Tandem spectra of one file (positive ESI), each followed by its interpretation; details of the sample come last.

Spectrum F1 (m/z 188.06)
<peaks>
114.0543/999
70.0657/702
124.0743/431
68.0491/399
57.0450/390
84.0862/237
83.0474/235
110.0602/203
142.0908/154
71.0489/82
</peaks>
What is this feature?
Likely inorganic or metal-containing ion. A better scan would help confirm this. Eluted at 1.4 min.

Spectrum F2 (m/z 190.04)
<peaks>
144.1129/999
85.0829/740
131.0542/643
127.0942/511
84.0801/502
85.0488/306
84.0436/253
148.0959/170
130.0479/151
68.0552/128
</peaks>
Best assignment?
Likely inorganic or metal-containing ion. A better scan would help confirm this. Eluted at 1.4 min.

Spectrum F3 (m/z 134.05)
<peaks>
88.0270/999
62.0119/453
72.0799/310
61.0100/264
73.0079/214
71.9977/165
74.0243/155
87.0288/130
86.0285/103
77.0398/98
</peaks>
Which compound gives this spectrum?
Likely inorganic or metal-containing ion. A better scan would help confirm this. Eluted at 1.4 min.

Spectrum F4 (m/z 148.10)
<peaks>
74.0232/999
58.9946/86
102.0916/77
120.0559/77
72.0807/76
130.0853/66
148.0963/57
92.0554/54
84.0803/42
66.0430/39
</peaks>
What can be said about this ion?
Likely inorganic or metal-containing ion. A better scan would help confirm this. Eluted at 1.4 min.

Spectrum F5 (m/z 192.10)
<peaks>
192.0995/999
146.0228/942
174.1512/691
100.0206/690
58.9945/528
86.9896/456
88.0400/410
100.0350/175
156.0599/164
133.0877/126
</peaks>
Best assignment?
Likely inorganic or metal-containing ion. A better scan would help confirm this. Eluted at 1.4 min.

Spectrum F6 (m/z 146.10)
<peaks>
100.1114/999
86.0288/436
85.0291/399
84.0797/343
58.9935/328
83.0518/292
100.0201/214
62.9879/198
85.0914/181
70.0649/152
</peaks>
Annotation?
Likely inorganic or metal-containing ion. A better scan would help confirm this. Eluted at 1.4 min.

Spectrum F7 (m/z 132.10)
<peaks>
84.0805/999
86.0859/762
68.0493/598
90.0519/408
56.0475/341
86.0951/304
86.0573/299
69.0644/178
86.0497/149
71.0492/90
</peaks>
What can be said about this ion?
Low-mass fragments fit 84.0805 C5H10N+, 71.0492 C4H7O+. Possible markers: 84.0805 (lysine or pipecolate immonium). No confident formula. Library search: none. Eluted at 1.4 min.

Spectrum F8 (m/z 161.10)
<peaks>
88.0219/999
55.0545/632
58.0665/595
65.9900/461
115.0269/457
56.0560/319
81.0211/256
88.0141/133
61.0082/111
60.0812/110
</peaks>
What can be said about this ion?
Likely inorganic or metal-containing ion. A better scan would help confirm this. Eluted at 1.4 min.

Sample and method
Organism: Mus musculus
Mass spectrometer: ABI Sciex 5600 TripleTOF
Material: serum
Treatment: none (chow diet)
Genotype: wild type
Sample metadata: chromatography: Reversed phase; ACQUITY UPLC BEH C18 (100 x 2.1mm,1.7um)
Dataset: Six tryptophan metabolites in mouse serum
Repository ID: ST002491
